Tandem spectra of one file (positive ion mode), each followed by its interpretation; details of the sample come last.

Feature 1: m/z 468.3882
above 30% of base peak: m/z 133.086
5-30%: m/z 177.112	195.122 [C8H19O5+]	257.247 [C16H33O2+]	283.175 [C12H27O7+]	397.345	415.356	451.362 [C24H51O7+ (loss of NH3)]
below 5%: m/z 97.101	99.117	105.033	109.101	111.116	113.132	117.091 [C6H13O2+]	151.097	169.194	239.148 [C10H23O6+]	255.211	273.220	365.321	383.330
Assignment: [M+NH4]+ of C24H50O7; a weak lead is Hexaethylene glycol monododecyl ether, CCCCCCCCCCCCOCCOCCOCCOCCOCCOCCO or something close to it. Class: Organooxygen compounds. RT = 20.5 min.
Chance of each structure for C24H50O7 [M+NH4]+: Hexaethylene glycol monododecyl ether, CCCCCCCCCCCCOCCOCCOCCOCCOCCOCCO 0.40 | other 0.60

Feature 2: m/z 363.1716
above 30% of base peak: m/z 251.046 [C12H12O4P+]	307.109 [C16H20O4P+ (loss of C4H8)]
5-30%: m/z 363.171 [C20H28O4P+ precursor]
Assignment: C20H28O4P+; most likely C20H27O4P as [M+H]+. No structure assigned. Class: Organic phosphoric acids and derivatives. RT = 19.6 min.
Chance of each structure for C20H27O4P [M+H]+: bis(4-tert-butylphenyl) hydrogen phosphate, CC(C)(C)c1ccc(OP(=O)(O)Oc2ccc(C(C)(C)C)cc2)cc1 0.28 | bis(2-tert-butylphenyl) hydrogen phosphate, CC(C)(C)c1ccccc1OP(=O)(O)Oc1ccccc1C(C)(C)C 0.08 | other 0.64

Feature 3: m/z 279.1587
above 30% of base peak: m/z 149.023 [C8H5O3+]
below 5%: m/z 109.101
Assignment: C16H23O4+; most likely C16H22O4 as [M+H]+. No structure assigned. Class: Benzene and substituted derivatives. RT = 20.0 min.
Chance of each structure for C16H22O4 [M+H]+: Dibutyl phthalate, CCCCOC(=O)c1ccccc1C(=O)OCCCC 0.30 | Diisobutyl phthalate, CC(C)COC(=O)c1ccccc1C(=O)OCC(C)C 0.07 | MEHP, CCCCC(CC)COC(=O)c1ccccc1C(=O)O 0.05 | other 0.58

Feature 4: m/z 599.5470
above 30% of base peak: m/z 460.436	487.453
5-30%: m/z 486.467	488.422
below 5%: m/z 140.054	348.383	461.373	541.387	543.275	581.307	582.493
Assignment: Tentative formulas, best first: C39H71N2O2+, score 0.13. RT = 20.1 min

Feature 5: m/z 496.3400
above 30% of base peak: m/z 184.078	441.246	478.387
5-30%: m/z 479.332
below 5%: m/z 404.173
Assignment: Ion formula probably C24H51NO7P+. Much of the strong signal is not assigned to this ion. RT = 20.1 min

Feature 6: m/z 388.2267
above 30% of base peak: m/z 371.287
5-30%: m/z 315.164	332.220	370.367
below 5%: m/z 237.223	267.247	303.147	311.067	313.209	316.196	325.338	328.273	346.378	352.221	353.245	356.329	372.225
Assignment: Ion formula probably C26H30NO2+. A better scan would help confirm this. Much of the strong signal is not assigned to this ion. RT = 20.5 min

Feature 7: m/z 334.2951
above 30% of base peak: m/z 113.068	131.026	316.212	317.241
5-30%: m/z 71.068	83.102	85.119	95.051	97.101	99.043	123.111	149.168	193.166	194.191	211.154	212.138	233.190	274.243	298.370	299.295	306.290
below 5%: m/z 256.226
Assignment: Ion formula probably C18H40NO4+. A better scan would help confirm this. Much of the strong signal is not assigned to this ion. RT = 20.2 min

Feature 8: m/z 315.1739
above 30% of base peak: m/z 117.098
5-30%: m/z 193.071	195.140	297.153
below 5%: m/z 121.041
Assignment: Ion formula probably C23H23O+. A better scan would help confirm this. Much of the strong signal is not assigned to this ion. RT = 19.2 min

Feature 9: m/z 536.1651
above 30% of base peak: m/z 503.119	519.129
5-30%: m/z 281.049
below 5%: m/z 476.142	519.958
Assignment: Reads as siloxane background ion. A better scan would help confirm this. RT = 19.9 min

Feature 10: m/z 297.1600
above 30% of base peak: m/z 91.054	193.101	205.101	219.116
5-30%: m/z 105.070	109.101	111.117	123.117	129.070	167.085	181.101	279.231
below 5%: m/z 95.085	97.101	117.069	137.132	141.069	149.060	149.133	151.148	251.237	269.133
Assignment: Small ions: 129.070 C10H9+, 123.117 C9H15+, 111.117 C8H15+, 109.101 C8H13+, 105.070 C8H9+, 91.054 C7H7+. Tentative formulas, best first: C18H21N2O2+, score 0.45. RT = 20.2 min

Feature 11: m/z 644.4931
above 30% of base peak: m/z 133.086 [C6H13O3+]
5-30%: m/z 97.101 [C7H13+]	117.091 [C6H13O2+]	140.143	177.112 [C8H17O4+]	475.394
below 5%: m/z 111.117 [C8H15+]	131.070	626.526
Assignment: [M+NH4]+ of C32H66O11; a weak lead is CCCCCCCCCCCCOCCOCCOCCOCCOCCOCCOCCOCCOCCOCCO or something close to it. Class: Organooxygen compounds. RT = 19.3 min.
Chance of each structure for C32H66O11 [M+NH4]+: CCCCCCCCCCCCOCCOCCOCCOCCOCCOCCOCCOCCOCCOCCO 0.67 | other 0.33

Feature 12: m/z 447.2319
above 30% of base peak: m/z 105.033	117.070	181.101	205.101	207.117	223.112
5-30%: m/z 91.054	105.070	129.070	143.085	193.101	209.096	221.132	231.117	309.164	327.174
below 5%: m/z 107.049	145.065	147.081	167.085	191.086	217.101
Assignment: Tentative formulas, best first: C32H31O2+, score 0.65. Assuming C32H31O2+: main product ions: 327.174 C24H23O+, 309.164 C24H21+, 231.117 C18H15+, 223.112 C16H15O+, 221.132 C17H17+, 209.096 C15H13O+, 207.117 C16H15+, 205.101 C16H13+, 193.101 C15H13+, 181.101 C14H13+, 167.085 C13H11+, 143.085 C11H11+, 129.070 C10H9+, 117.070 C9H9+, 105.070 C8H9+, 105.033 C7H5O+, 91.054 C7H7+. RT = 19.9 min

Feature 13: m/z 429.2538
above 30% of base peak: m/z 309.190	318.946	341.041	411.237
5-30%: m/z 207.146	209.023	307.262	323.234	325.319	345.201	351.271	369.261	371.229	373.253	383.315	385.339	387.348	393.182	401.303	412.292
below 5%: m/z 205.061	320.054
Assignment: Reads as magnesium adduct ion (MgC15H39N3O9+). A better scan would help confirm this. RT = 20.0 min

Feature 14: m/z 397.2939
above 30% of base peak: m/z 121.065 [C8H9O+]	133.086	165.091 [C10H13O2+]	271.153 [C14H23O5+]
5-30%: m/z 109.101 [C8H13+]	123.117 [C9H15+]	135.080 [C9H11O+]	147.080 [C10H11O+]	149.059 [C9H9O2+]	151.148 [C11H19+]	177.112	183.101 [C10H15O3+]	209.117 [C12H17O3+]	247.205 [C17H27O+]	291.231 [C19H31O2+]	337.204	397.291 [C23H41O5+ precursor]
below 5%: m/z 91.054 [C7H7+]	149.096 [C10H13O+]	191.106 [C12H15O2+]	219.137	227.127 [C12H19O4+]
Assignment: [M+H]+ of C23H40O5; a weak lead is nonoxynol 4, CCCCCCCCCc1ccc(OCCOCCOCCOCCO)cc1 or something close to it. RT = 19.1 min.
Chance of each structure for C23H40O5 [M+H]+: nonoxynol 4, CCCCCCCCCc1ccc(OCCOCCOCCOCCO)cc1 0.08 | CCCCCCC(C)(C)c1ccc(OCCOCCOCCOCCO)cc1 0.06 | other 0.86

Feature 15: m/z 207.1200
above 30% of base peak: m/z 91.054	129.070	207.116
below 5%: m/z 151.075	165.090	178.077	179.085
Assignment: Tentative formulas, best first: C13H19S+, score 0.71. Assuming C13H19S+: main product ions: 129.070 C10H9+, 91.054 C7H7+. RT = 20.4 min

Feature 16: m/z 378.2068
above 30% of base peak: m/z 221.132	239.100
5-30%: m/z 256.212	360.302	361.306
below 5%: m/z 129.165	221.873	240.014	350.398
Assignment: Ion formula probably C24H28NO3+. A better scan would help confirm this. Much of the strong signal is not assigned to this ion. RT = 20.9 min

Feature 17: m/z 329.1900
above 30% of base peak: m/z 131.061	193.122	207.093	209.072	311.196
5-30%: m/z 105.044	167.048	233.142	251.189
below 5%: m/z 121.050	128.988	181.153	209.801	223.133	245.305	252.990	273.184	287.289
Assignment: Ion formula probably C24H25O+. A better scan would help confirm this. Much of the strong signal is not assigned to this ion. RT = 20.5 min

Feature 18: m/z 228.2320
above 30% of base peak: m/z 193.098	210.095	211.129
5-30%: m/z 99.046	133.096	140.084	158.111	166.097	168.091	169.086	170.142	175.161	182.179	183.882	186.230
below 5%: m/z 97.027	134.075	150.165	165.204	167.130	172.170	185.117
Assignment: Ion formula probably C14H30NO+. Much of the strong signal is not assigned to this ion. RT = 19.3 min

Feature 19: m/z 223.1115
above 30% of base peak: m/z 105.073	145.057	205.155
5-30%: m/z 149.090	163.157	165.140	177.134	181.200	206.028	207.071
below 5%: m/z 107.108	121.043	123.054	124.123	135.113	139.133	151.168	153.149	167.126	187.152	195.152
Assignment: Composition C16H15O+; not identified further. A better scan would help confirm this. Much of the strong signal is not assigned to this ion. RT = 20.0 min

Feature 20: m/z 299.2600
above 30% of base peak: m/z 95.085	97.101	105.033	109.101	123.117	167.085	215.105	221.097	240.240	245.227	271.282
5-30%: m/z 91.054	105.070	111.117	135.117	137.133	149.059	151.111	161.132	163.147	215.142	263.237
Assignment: Small ions: 137.133 C10H17+, 109.101 C8H13+, 97.101 C7H13+, 95.085 C7H11+, 91.054 C7H7+. RT = 19.9 min

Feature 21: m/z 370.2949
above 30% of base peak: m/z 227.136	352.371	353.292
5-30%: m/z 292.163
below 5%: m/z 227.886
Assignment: Ion formula probably C21H40NO4+. Much of the strong signal is not assigned to this ion. RT = 19.4 min

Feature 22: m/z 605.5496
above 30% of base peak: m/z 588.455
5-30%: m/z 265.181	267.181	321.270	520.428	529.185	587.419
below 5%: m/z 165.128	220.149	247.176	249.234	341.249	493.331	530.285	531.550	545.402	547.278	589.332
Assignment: Composition C39H73O4+; not identified further. A better scan would help confirm this. Much of the strong signal is not assigned to this ion. RT = 19.6 min

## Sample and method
Organism: Homo sapiens
Acquired on: LTQ Orbitrap Velos
Study design: Lipidomics of primary human airway epithelial cells infected with recombinant icMERS-CoV or mock-treated, sampled over a 0 to 48 h time course. The design compares infected with time-matched mock cells to define the host lipid response.
Run details: treatment: mock infection; material: primary human airway epithelial cells; method: lipidomics, positive mode, LC-MS/MS, LTQ Orbitrap Velos; time: 48 h; extract: MPLEx chloroform/methanol, lipid phase
Study: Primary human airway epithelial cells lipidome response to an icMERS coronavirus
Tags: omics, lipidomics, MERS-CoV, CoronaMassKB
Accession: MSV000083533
